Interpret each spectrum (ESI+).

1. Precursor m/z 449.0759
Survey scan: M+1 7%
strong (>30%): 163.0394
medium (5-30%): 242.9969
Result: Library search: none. Candidate ion formulas, none certain: C20H18ClN2O8+, score 0.16. Retention time: 2.1 min. Collision energy 30.

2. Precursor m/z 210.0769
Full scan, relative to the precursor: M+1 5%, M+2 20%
strong (>30%): 150.0554 [C8H8NO2+ (C2H4O2 lost)] 192.0661 [C10H10NO3+ (H2O lost)] 210.0768 [C10H12NO4+ precursor]
weak (<5%): 141.0007
Result: Ion formula probably C10H12NO4+. Possibly formed in the source. (p = 0.64). Retention time: 5.1 min. Collision energy 30.

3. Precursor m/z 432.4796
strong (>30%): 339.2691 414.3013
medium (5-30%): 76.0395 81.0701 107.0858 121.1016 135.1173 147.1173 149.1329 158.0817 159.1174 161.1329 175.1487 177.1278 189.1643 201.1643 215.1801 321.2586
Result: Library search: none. No confident formula. Low-mass fragments fit 161.1329 C12H17+, 159.1174 C12H15+, 158.0817 C7H12NO3+, 149.1329 C11H17+, 147.1173 C11H15+, 135.1173 C10H15+, 121.1016 C9H13+, 107.0858 C8H11+, 81.0701 C6H9+, 76.0395 C2H6NO2+. The spectrum may be mixed. Retention time: 4.9 min. Collision energy 30.

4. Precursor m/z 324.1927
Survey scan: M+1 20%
strong (>30%): 120.0811 [C8H10N+] 166.0869 [C9H12NO2+ (C7H14N2O2 lost)]
medium (5-30%): 114.0551 [C5H8NO2+]
weak (<5%): 279.1364
Result: Ion C16H26N3O4+, likely [M+NH4]+ of C16H22N2O4; structure open. Likely class: Carboxylic acids and derivatives. (p = 0.74). Retention time: 4.8 min. Collision energy 30.
Candidates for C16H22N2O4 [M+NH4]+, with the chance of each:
  CCOC(=O)C(Cc1ccccc1)NC(=O)C(C)NC(C)=O 0.21
  acetyl-phenylalanylvaline, CC(=O)NC(Cc1ccccc1)C(=O)NC(C(=O)O)C(C)C 0.03
  none of these 0.76

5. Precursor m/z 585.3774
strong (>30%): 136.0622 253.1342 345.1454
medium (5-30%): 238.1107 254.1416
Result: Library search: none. Candidate ion formulas, none certain: C31H49N6O5+, score 0.24. Low-mass fragments fit 136.0622 C5H6N5+. Often a marker: 136.0622 (protonated adenine); isomers are possible. The spectrum may be mixed. Retention time: 4.8 min. Collision energy 30.

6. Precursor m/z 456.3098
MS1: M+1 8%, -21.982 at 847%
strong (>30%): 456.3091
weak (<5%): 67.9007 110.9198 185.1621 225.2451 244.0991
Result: Ion formula C26H43NNaO4+; adduct and structure open. Another ion of the same compound would help confirm this. Retention time: 2.6 min. Collision energy 30.

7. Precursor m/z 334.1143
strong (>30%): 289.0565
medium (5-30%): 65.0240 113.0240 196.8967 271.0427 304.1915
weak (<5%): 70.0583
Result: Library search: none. Candidate ion formulas, none certain: C13H20NO9+, score 0.61. If C13H20NO9+: fragments: 289.0565 C11H13O9+, 113.0240 C5H5O3+, 65.0240 CH5O3+. Losses from the precursor: C2H7N to 289.0565. Retention time: 4.5 min. Collision energy 30.

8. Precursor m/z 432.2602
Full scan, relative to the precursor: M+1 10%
strong (>30%): 119.0859 [C9H11+] 207.1388 [C13H19O2+]
medium (5-30%): 51.9947 63.9695 85.0651 [C5H9O+] 95.0858 [C7H11+] 107.0859 [C8H11+] 112.0760 113.0602 [C6H9O2+] 123.0805 [C8H11O+] 135.0807 [C9H11O+] 149.0964 [C10H13O+] 161.1334 [C12H17+] 225.1494 [C13H21O3+] 296.2145 311.2669 361.2191 414.3053
Result: Ion C21H38NO8+, likely [M+NH4]+ of C21H34O8; structure open. This scan alone may not settle the call. (p = 0.88). Retention time: 4.0 min. Collision energy 30.

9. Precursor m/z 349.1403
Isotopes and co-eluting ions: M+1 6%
strong (>30%): 271.1090 [C15H15N2O3+ (C2H6O3 lost)]
medium (5-30%): 229.0987 [C13H13N2O2+ (C4H8O4 lost)] 283.1096 289.1191 [C15H17N2O4+ (C2H4O2 lost)] 299.1039 [C16H15N2O4+ (CH6O2 lost)] 317.1133 [C16H17N2O5+ (CH4O lost)]
Result: Ion C17H21N2O6+, likely [M+H]+ of C17H20N2O6; structure open. (p = 0.78). Retention time: 1.5 min. Collision energy 30.

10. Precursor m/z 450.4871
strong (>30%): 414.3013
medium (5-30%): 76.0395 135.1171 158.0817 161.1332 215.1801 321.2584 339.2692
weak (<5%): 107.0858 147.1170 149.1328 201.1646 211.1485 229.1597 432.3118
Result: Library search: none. No confident formula. Low-mass fragments fit 161.1332 C12H17+, 158.0817 C7H12NO3+, 135.1171 C10H15+, 76.0395 C2H6NO2+. The spectrum may be mixed. Retention time: 5.0 min. Collision energy 30.

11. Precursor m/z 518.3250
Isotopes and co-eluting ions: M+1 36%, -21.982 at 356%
strong (>30%): 184.0737 [C5H15NO4P+]
medium (5-30%): 86.0966 [C5H12N+] 465.2871
Result: Ion C26H49NO7P+, likely [M+H]+ of C26H48NO7P; structure open. Likely class: Glycerophospholipids. (p = 0.77). Retention time: 5.5 min. Collision energy 30.

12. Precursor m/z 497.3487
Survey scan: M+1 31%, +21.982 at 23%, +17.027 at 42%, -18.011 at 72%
strong (>30%): 81.0701 [C6H9+] 95.0858 [C7H11+] 99.0806 [C6H11O+] 461.3300
medium (5-30%): 67.0545 [C5H7+] 85.0652 [C5H9O+] 107.0854 [C8H11+] 109.1009 [C8H13+] 121.1017 [C9H13+] 131.0858 [C10H11+] 135.1170 [C10H15+] 185.1350 187.1473 221.1540 [C14H21O2+] 304.1898 327.9366 399.3288 443.3137
Result: Ion formula probably C28H49O7+. (p = 0.57). Retention time: 1.5 min. Collision energy 30.

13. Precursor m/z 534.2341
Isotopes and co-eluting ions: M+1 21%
strong (>30%): 137.0599 [C8H9O2+] 271.0982 [C16H15O4+]
medium (5-30%): 520.9289 532.3043
Result: Tentatively COc1cc(C(O)C(CO)Oc2ccc(C(O)C(CO)c3ccc(O)c(OC)c3)cc2OC)ccc1O or a related isomer (C27H32O10, [M+NH4]+). Likely class: Dibenzylbutane lignans. This scan alone may not settle the call. (p = 0.52). Retention time: 1.9 min. Collision energy 30.
Candidates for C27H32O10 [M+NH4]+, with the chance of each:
  COc1cc(C(O)C(CO)Oc2ccc(C(O)C(CO)c3ccc(O)c(OC)c3)cc2OC)ccc1O 0.40
  COc1cc(C(O)C(CO)Oc2ccc(C(O)C(CO)Oc3ccccc3OC)cc2OC)ccc1O 0.05
  none of these 0.55

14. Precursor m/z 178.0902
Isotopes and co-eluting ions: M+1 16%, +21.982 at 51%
strong (>30%): 114.0916 [C6H12NO+ (CH4OS lost)]
Result: Ion formula probably C7H16NO2S+. The call may need more than this one scan. (p = 0.84). Retention time: 1.9 min. Collision energy 30.

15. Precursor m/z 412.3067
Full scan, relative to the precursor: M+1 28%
strong (>30%): 341.2484 [C23H33O2+ (H9NO3 lost)] 359.2599 [C23H35O3+ (2 H2O + NH3 lost)]
medium (5-30%): 323.2381 [C23H31O+ (H11NO4 lost)]
weak (<5%): 231.1376
Result: Tentatively Norcholic acid, CC(CC(=O)O)C1CCC2C3C(O)CC4CC(O)CCC4(C)C3CC(O)C12C (C23H38O5, [M+NH4]+). Likely class: Steroids and steroid derivatives. (p = 0.61). Retention time: 2.4 min. Collision energy 30.
Candidates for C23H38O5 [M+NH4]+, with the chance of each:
  Norcholic acid, CC(CC(=O)O)C1CCC2C3C(O)CC4CC(O)CCC4(C)C3CC(O)C12C 0.61
  Noravicholic acid, CC(CC(=O)O)C1C(O)CC2C3C(O)CC4CC(O)CCC4(C)C3CCC21C 0.08
  CC(CCC(=O)O)C1CCC2C1C(O)CC1C2C(O)CC2CC(O)CCC21C 0.05
  CC12CCC(O)CC1CC(O)C1C2CC(O)C2(C)C(CCCC(=O)O)CCC12 0.03
  CC(CCC(=O)O)C1CCC2C3C(O)CC4CC(O)CCC4C3CC(O)C12C 0.03
  none of these 0.20

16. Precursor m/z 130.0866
strong (>30%): 112.0761 [C6H10NO+ (H2O lost)] 130.0864 [C6H12NO2+ precursor]
medium (5-30%): 55.0547 [C4H7+ (C2H5NO2 lost)] 74.0964 [C4H12N+ (C2O2 lost)] 84.0808 [C5H10N+ (CH2O2 lost)]
Result: Ion C6H12NO2+, likely [M+H]+ of C6H11NO2; structure open. (p = 0.80). Retention time: 1.9 min. Collision energy 30.
Candidates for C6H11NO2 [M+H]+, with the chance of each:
  Nipecotic acid, O=C(O)C1CCCNC1 0.11
  5-hydroxy-1,3-dimethylpyrrolidin-2-one, CC1CC(O)N(C)C1=O 0.03
  none of these 0.86

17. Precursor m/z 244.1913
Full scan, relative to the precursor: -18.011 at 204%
strong (>30%): 163.1487 [C12H19+ (CH7NO3 lost)] 226.1811 [C13H24NO2+ (H2O lost)] 229.1100
medium (5-30%): 52.9463 64.9086 95.0854 [C7H11+ (C6H15NO3 lost)] 97.1015 [C7H13+ (C6H13NO3 lost)] 180.1765 181.1600 [C12H21O+ (CH5NO2 lost)] 209.1533 [C13H21O2+ (H2O + NH3 lost)] 222.2088
Result: Ion formula probably C13H26NO3+. (p = 0.82). Retention time: 3.0 min. Collision energy 30.
Candidates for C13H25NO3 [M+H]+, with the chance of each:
  12-formamidododecanoic acid, O=CNCCCCCCCCCCCC(=O)O 0.09
  N-Undecanoylglycine, CCCCCCCCCCC(=O)NCC(=O)O 0.03
  none of these 0.88

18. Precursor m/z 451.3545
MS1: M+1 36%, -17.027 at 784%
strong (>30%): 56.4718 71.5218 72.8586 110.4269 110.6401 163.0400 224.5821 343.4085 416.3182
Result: Tentatively Glycolithocholic acid, CC(CCC(=O)NCC(=O)O)C1CCC2C3CCC4CC(O)CCC4(C)C3CCC12C or a related isomer (C26H43NO4, [M+NH4]+). Much of the strong signal is not assigned to this ion. Retention time: 2.4 min. Collision energy 30.

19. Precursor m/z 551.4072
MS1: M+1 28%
strong (>30%): 452.3170 [C29H42NO3+ (C2H13NO3 lost)] 470.3282 [C29H44NO4+ (C2H11NO2 lost)]
medium (5-30%): 159.1166 [C12H15+] 199.1485 [C15H19+] 213.1644 [C16H21+] 253.1959 [C19H25+] 255.2110 [C19H27+] 281.2272 [C21H29+] 321.2589 349.2895 377.2850 488.3363 551.4008 [C31H55N2O6+ precursor]
Result: Ion formula probably C31H55N2O6+. This scan alone may not settle the call. (p = 0.72). Retention time: 5.2 min. Collision energy 30.

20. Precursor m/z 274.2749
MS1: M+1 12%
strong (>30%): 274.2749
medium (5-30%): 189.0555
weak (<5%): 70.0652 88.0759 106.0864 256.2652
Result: Ion formula C16H36NO2+; adduct and structure open. Retention time: 4.4 min. Collision energy 30.

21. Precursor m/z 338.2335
strong (>30%): 85.0286 [C4H5O2+] 338.2333 [C19H32NO4+ precursor]
medium (5-30%): 57.0703 [C4H9+] 60.0811 [C3H10N+] 69.0702 [C5H9+] 71.0857 [C5H11+] 81.0701 [C6H9+] 83.0857 [C6H11+] 93.0702 [C7H9+] 95.0858 [C7H11+] 97.1016 [C7H13+] 107.0859 [C8H11+] 111.1170 [C8H15+] 135.1172 [C10H15+] 149.1327 [C11H17+ (C8H15NO4 lost)] 279.1597 [C16H23O4+ (C3H9N lost)] 303.3065 321.3157
Result: Ion formula C19H32NO4+; adduct and structure open. (p = 0.99) The spectrum may be mixed. Retention time: 4.5 min. Collision energy 30.

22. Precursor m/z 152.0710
strong (>30%): 152.0711 [C8H10NO2+ precursor]
medium (5-30%): 109.0526 [C6H7NO+•]
weak (<5%): 89.0600 90.0630 96.0445 [C5H6NO+ (C3H4O lost)] 134.0962
Result: Ion C8H10NO2+, likely [M+H]+ of C8H9NO2; structure open. (p = 0.70). Retention time: 5.1 min. Collision energy 30.

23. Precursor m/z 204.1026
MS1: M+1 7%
strong (>30%): 204.1025 [C12H14NO2+ precursor]
weak (<5%): 51.0237 [C4H3+ (C8H11NO2 lost)] 67.0963 133.0881 189.0794 [C11H11NO2+•] 200.8790
Result: Ion formula probably C12H14NO2+. (p = 0.52). Retention time: 3.3 min. Collision energy 30.
Candidates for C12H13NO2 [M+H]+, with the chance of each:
  7-(Dimethylamino)-4-methylcoumarin, Cc1cc(=O)oc2cc(N(C)C)ccc12 0.34
  none of these 0.66

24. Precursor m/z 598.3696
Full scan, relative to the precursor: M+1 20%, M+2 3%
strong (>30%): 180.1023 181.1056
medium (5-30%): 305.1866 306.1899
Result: Likely Stercobilinogen, CCC1C(=O)NC(Cc2[nH]c(Cc3[nH]c(CC4NC(=O)C(C)C4CC)c(C)c3CCC(=O)O)c(CCC(=O)O)c2C)C1C (C33H48N4O6, [M+H]+). What was isolated is the M+1 isotope of that ion. (p = 0.71). Retention time: 1.5 min. Collision energy 30.

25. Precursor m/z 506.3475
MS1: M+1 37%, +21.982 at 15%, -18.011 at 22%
strong (>30%): 267.2113 [C20H27+] 377.2846 [C27H37O+ (C2H11NO5 lost)] 452.3171 [C29H42NO3+ (3 H2O lost)] 470.3271 [C29H44NO4+ (2 H2O lost)]
medium (5-30%): 86.0968 [C5H12N+] 104.1073 [C5H14NO+] 109.1014 [C8H13+] 145.1021 [C11H13+] 159.1172 [C12H15+] 184.0747 199.1486 [C15H19+] 213.1640 [C16H21+] 251.1812 253.1954 [C19H25+] 279.2115 321.2582 349.2899 [C26H37+ (C3H11NO6 lost)] 395.2950 [C27H39O2+ (C2H9NO4 lost)]
Result: Ion C29H48NO6+, likely [M+H]+ of C29H47NO6; structure open. Likely class: Steroids and steroid derivatives. (p = 0.88). Retention time: 5.4 min. Collision energy 30.

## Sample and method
Organism: Homo sapiens
Instrument: Thermo Q Exactive Plus Orbitrap
Method: HILIC, positive mode
Material: jejunum lumen supernatant
Time: time point 4
Run details: factor: Time point 4
Study: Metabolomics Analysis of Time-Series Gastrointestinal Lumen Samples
